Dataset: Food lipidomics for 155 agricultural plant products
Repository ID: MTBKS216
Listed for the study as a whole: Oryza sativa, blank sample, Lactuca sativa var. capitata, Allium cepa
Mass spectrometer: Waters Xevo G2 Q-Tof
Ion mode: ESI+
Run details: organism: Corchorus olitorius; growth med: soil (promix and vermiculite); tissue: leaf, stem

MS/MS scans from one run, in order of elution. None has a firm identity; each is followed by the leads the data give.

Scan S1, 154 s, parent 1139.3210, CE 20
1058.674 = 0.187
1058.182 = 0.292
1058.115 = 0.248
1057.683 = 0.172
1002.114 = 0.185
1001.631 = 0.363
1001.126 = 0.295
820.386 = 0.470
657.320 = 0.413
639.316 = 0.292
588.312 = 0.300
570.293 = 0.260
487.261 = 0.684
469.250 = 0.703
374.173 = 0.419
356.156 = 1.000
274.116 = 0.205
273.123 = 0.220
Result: Likely multiply charged ion. Another ion of the same compound would help confirm this. The spectrum may be mixed.

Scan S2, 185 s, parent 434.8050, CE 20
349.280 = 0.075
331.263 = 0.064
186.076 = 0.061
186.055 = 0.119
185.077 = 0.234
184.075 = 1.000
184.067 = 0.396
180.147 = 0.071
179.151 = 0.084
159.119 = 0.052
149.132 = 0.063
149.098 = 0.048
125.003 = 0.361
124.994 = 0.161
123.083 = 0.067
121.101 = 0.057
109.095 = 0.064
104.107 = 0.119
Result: Likely multiply charged ion. Another ion of the same compound would help confirm this.

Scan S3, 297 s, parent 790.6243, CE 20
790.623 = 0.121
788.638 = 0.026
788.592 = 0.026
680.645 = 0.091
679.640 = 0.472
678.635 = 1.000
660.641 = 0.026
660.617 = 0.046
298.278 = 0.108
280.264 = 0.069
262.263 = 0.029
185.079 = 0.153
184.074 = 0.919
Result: A weak lead: PC 36:1, C44H86NO8P, [M+H]+. What was isolated is the M+2 isotope of that ion.

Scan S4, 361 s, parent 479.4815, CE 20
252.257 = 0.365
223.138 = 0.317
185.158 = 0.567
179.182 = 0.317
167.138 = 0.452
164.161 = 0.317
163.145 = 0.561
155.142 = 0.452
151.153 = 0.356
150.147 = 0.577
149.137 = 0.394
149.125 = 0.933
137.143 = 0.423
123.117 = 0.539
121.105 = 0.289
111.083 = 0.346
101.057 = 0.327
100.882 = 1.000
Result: By mass alone: 123.117 C9H15+.

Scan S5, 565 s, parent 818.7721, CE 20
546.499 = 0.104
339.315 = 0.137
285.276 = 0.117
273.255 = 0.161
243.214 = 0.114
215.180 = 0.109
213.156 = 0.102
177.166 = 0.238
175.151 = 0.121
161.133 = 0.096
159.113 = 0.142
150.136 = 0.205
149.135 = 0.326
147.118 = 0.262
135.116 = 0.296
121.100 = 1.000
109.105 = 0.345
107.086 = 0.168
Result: By mass alone: 161.133 C12H17+, 107.086 C8H11+.

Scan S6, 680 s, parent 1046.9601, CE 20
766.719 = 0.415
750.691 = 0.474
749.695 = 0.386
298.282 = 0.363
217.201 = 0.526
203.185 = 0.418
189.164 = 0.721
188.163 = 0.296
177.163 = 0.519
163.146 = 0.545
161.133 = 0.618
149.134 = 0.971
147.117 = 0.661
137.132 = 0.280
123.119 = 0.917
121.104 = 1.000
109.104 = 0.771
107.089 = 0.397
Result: By mass alone: 161.133 C12H17+, 147.117 C11H15+, 137.132 C10H17+.
